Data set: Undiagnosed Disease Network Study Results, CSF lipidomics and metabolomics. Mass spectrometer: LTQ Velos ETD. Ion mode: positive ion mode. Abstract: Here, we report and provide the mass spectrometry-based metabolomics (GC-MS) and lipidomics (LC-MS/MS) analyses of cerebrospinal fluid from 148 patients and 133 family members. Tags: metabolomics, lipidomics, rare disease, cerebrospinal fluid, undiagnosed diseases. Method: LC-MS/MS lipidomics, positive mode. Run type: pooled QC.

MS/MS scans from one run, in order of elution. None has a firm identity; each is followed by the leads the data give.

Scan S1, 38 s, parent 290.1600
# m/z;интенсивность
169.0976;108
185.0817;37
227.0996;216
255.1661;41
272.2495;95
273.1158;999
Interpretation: Ion formula C13H24NO6+; adduct and structure open. This scan alone may not settle the call. Some main peaks are unassigned, so the spectrum may be mixed.

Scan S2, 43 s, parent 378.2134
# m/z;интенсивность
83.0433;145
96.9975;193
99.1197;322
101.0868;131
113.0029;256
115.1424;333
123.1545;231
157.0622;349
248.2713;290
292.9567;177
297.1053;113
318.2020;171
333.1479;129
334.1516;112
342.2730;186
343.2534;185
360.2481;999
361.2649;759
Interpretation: Best ion formula, uncertain: C17H32NO8+. This scan alone may not settle the call.

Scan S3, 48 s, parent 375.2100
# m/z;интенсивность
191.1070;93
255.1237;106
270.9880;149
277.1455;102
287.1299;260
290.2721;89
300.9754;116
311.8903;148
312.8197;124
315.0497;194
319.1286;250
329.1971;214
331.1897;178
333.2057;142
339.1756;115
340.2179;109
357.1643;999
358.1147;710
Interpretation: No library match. No confident formula.

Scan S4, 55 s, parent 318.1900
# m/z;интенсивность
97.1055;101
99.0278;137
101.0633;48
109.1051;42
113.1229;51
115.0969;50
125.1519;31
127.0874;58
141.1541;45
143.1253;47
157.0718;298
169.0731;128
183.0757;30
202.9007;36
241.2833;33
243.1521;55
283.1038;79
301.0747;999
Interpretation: Ion formula C15H28NO6+; adduct and structure open. This scan alone may not settle the call. Some main peaks are unassigned, so the spectrum may be mixed.

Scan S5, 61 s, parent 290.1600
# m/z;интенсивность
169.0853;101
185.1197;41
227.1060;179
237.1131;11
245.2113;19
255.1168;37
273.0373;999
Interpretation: Ion formula C13H24NO6+; adduct and structure open. This scan alone may not settle the call. Some main peaks are unassigned, so the spectrum may be mixed.

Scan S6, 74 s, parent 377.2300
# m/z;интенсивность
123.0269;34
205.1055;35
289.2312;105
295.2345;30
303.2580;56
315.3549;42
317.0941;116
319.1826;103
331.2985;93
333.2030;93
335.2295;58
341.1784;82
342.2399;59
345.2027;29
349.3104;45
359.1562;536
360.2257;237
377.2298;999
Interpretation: Best ion formula, uncertain: C20H34NaO5+.

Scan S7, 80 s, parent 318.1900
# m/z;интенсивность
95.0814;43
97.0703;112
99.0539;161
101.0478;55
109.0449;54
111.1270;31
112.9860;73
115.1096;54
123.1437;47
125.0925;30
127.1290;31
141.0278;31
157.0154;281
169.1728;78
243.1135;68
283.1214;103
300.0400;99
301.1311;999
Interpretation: Ion formula C15H28NO6+; adduct and structure open. This scan alone may not settle the call. Some main peaks are unassigned, so the spectrum may be mixed.

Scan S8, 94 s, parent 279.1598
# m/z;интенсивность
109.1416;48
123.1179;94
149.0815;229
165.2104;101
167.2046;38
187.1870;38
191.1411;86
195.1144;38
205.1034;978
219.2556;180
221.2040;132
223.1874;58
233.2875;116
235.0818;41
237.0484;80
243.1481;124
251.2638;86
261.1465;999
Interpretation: Best ion formula, uncertain: C16H23O4+.

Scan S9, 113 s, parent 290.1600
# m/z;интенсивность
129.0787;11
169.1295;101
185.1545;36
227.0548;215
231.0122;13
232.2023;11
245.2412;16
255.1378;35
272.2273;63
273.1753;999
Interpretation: Ion formula C13H24NO6+; adduct and structure open. This scan alone may not settle the call. Some main peaks are unassigned, so the spectrum may be mixed.

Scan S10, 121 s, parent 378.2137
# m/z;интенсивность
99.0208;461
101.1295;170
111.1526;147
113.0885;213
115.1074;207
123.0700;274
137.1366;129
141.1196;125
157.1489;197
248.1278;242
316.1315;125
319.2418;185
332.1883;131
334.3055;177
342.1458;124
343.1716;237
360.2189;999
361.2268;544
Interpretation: Best ion formula, uncertain: C17H32NO8+. This scan alone may not settle the call.

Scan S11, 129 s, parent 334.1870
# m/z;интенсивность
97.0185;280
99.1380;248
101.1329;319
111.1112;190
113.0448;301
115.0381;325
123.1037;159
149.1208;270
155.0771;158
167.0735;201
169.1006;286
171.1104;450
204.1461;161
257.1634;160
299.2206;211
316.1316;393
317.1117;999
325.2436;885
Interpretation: Ion formula C15H28NO7+; adduct and structure open. This scan alone may not settle the call. Some main peaks are unassigned, so the spectrum may be mixed.

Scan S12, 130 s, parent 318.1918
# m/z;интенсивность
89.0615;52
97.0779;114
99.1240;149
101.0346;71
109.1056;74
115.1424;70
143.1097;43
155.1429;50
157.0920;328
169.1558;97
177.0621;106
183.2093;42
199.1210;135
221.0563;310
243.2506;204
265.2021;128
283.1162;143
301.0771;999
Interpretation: Ion formula C15H28NO6+; adduct and structure open. This scan alone may not settle the call. Some main peaks are unassigned, so the spectrum may be mixed.

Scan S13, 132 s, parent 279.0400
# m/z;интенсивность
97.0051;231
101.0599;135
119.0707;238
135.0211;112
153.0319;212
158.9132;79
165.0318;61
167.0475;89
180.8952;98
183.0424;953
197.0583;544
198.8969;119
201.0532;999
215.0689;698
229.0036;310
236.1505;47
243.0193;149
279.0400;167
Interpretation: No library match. Tentative formulas, best first: C6H17O8P2+, score 0.49. Mass differences fit 2 H2O to 243.0193. Small ions: 119.0707 C5H11O3+.

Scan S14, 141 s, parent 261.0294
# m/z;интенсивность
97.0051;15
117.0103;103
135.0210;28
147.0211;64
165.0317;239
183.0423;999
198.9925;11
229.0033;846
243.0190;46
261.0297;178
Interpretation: Likely metal adduct ion.

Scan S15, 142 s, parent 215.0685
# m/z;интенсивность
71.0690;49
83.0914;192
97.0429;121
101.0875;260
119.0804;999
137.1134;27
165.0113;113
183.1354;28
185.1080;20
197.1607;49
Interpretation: Best ion formula, uncertain: C11H12NaO3+. This scan alone may not settle the call. Some main peaks are unassigned, so the spectrum may be mixed.

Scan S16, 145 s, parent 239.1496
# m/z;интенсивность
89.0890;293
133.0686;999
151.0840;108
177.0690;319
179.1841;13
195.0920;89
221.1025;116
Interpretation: Ion formula C10H23O6+; adduct and structure open. This scan alone may not settle the call. Some main peaks are unassigned, so the spectrum may be mixed.

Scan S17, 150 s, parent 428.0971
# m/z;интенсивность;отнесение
181.1289;43;
195.1690;63;
197.2311;27;
255.2358;33;
269.1904;33;
295.1264;46;
296.1464;28;
297.0598;25;
313.3224;26;
315.0130;999;C15H12BrN2O+
316.2248;28;
339.1588;32;
340.4149;34;
353.2932;34;
384.3269;26;
410.3509;39;
411.2271;115;
420.0535;31;
Interpretation: Best ion formula, uncertain: C21H23BrN3O2+.

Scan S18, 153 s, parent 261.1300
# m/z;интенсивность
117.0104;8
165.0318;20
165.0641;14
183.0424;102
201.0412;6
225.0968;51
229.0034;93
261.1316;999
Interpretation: Best ion formula, uncertain: C10H22NaO6+. This ion alone may not settle the call.

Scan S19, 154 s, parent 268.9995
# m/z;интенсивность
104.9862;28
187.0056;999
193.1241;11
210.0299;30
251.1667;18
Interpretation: Reads as salt cluster ion (C6H9O6Na4+). This scan alone may not settle the call.

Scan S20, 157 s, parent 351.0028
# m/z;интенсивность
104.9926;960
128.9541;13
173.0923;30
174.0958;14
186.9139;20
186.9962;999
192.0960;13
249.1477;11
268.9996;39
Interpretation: Reads as salt cluster ion (C8H12O8Na5+).

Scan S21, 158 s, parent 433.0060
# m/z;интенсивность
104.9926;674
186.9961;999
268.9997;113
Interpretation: Reads as salt cluster ion (C10H15O10Na6+).

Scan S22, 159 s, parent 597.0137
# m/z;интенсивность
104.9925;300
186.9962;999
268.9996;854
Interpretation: Reads as salt cluster ion (C14H21O14Na8+).

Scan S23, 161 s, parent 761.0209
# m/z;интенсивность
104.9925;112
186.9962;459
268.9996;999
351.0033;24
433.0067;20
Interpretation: Reads as salt cluster ion (C18H27O18Na10+).

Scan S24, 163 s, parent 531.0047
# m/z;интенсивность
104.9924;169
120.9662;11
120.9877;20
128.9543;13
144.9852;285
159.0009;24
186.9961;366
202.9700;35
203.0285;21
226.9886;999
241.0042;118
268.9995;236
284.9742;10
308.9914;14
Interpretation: Likely inorganic or metal-containing ion. This scan alone may not settle the call.

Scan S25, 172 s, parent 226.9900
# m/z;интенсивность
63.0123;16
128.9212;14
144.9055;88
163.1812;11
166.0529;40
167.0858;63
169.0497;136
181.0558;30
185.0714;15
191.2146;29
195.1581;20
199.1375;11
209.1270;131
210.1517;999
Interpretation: Likely inorganic or metal-containing ion. This scan alone may not settle the call.
